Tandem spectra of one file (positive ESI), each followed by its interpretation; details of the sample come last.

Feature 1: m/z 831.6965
125.000 <5> <C2H6O4P+>
184.074 <100> <C5H15NO4P+>
185.077 <7>
650.593 <1>
-> Ion C47H96N2O7P+, likely [M+H]+ of C47H95N2O7P; structure open. It comes off at 22.5 min.

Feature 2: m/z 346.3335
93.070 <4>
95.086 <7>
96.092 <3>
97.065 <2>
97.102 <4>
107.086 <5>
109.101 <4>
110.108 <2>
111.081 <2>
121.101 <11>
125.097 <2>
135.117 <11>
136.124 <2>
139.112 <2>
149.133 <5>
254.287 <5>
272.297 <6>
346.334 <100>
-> Low-mass fragments fit 139.112 C9H15O+, 135.117 C10H15+, 125.097 C8H13O+, 121.101 C9H13+, 111.081 C7H11O+, 109.101 C8H13+, 107.086 C8H11+, 97.102 C7H13+, 95.086 C7H11+, 93.070 C7H9+. Tentative formulas, best first: C20H44NO3+ (66% of fragment height). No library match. It comes off at 22.7 min.

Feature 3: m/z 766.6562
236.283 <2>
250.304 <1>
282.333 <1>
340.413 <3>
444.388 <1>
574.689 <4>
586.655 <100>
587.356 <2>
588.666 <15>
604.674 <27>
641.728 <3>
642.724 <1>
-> The ion is C46H88NO7+. A better scan would help confirm this. It comes off at 23.5 min.

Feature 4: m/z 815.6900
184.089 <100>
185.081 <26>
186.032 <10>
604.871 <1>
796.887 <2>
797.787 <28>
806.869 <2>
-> Tentative composition C47H94N2O6P+. The selected precursor is its M+2 isotope peak. It comes off at 23.3 min.

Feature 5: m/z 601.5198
93.070 <6> <C7H9+>
95.086 <25> <C7H11+>
97.101 <8> <C7H13+>
107.086 <6> <C8H11+>
109.101 <18> <C8H13+>
121.102 <13> <C9H13+>
123.117 <11> <C9H15+>
135.117 <13> <C10H15+>
137.133 <6> <C10H17+>
149.133 <8> <C11H17+>
163.149 <5> <C12H19+>
245.227 <5> <C18H29+>
247.243 <4> <C18H31+>
263.238 <15> <C18H31O+>
265.253 <8> <C18H33O+>
527.484 <9> <C36H63O2+ (C3H6O2 lost)>
545.495 <14> <C36H65O3+ (C3H4O lost)>
601.521 <100> <C39H69O4+ precursor>
-> Tentative composition C39H69O4+. It comes off at 22.5 min.

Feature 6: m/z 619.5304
95.086 <34> <C7H11+>
97.101 <22> <C7H13+>
109.101 <28> <C8H13+>
111.117 <12> <C8H15+>
121.101 <18> <C9H13+>
123.117 <20> <C9H15+>
133.102 <12> <C10H13+>
135.117 <20> <C10H15+>
137.133 <13> <C10H17+>
147.117 <11> <C11H15+>
149.133 <14> <C11H17+>
161.133 <12> <C12H17+>
263.238 <12> <C18H31O+>
509.473 <13> <C36H61O+ (C3H10O4 lost)>
527.484 <79> <C36H63O2+ (C3H8O3 lost)>
545.495 <77> <C36H65O3+ (C3H6O2 lost)>
601.521 <52> <C39H69O4+ (H2O lost)>
619.531 <100> <C39H71O5+ precursor>
-> Ion C39H71O5+, likely [M+H]+ of C39H70O5; structure open. It comes off at 22.5 min.

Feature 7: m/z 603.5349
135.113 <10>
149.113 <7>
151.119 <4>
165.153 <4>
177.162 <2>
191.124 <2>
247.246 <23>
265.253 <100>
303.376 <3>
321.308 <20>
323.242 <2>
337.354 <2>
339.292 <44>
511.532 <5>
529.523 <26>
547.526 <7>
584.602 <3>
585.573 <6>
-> The ion is C39H71O4+. It comes off at 23.4 min.

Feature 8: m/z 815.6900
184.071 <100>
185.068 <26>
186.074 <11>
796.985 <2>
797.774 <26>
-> Tentative composition C47H94N2O6P+. The selected precursor is its M+2 isotope peak. It comes off at 23.1 min.

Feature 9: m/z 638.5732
283.301 <87> <C19H39O+>
283.972 <2>
311.333 <100> <C21H43O+>
311.996 <4>
328.394 <3>
337.277 <3>
339.331 <17>
341.336 <6>
356.383 <4>
603.627 <16>
619.740 <1>
620.747 <10>
621.645 <14>
-> Tentative composition C39H76NO5+. It comes off at 23.5 min.

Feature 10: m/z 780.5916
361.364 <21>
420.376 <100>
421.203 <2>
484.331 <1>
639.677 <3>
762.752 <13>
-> Probably PE 40:3, C45H84NO8P, as [M+H-H2O]+. It comes off at 23.0 min.

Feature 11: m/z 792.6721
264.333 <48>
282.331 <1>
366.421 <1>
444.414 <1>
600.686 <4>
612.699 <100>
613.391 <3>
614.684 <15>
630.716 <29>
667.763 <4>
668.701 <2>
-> The ion is C48H90NO7+. A better scan would help confirm this. Some main peaks are unassigned, so the spectrum may be mixed. It comes off at 23.4 min.

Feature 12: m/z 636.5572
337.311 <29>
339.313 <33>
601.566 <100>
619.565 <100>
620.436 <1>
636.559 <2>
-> Reads as inorganic or metal-containing ion. It comes off at 22.4 min.

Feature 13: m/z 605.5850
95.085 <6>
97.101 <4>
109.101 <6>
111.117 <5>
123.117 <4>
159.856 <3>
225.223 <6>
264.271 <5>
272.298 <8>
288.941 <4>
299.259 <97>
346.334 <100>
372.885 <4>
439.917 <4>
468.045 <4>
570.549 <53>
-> Reads as inorganic or metal-containing ion. A better scan would help confirm this. It comes off at 22.7 min.

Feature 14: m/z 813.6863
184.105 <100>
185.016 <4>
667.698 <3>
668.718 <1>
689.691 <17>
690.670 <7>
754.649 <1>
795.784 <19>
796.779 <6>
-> Tentative composition C47H94N2O6P+. A better scan would help confirm this. Some main peaks are unassigned, so the spectrum may be mixed. It comes off at 22.9 min.

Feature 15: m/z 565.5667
281.296 <23> <C18H37N2+>
282.280 <100> <C18H36NO+>
299.307 <35> <C18H39N2O+>
309.327 <23> <C20H41N2+>
310.312 <100> <C20H40NO+>
327.338 <33> <C20H43N2O+>
565.568 <2> <C36H73N2O2+ precursor>
-> Likely N-[2-(hexadecanoylamino)ethyl]octadecanamide, CCCCCCCCCCCCCCCCCC(=O)NCCNC(=O)CCCCCCCCCCCCCCC or a close isomer (C36H72N2O2, [M+H]+). Likely class: Fatty Acyls. It comes off at 22.8 min.
Structure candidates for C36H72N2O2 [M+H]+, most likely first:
- N-[2-(hexadecanoylamino)ethyl]octadecanamide, CCCCCCCCCCCCCCCCCC(=O)NCCNC(=O)CCCCCCCCCCCCCCC (0.73)
- not listed (0.27)

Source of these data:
Mass spectrometer: LTQ Velos ETD
Preparation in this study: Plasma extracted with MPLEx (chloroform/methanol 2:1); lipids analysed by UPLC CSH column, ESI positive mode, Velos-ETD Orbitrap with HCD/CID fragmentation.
Method: LC-MS/MS lipidomics, positive mode
Run type: pooled QC
Title: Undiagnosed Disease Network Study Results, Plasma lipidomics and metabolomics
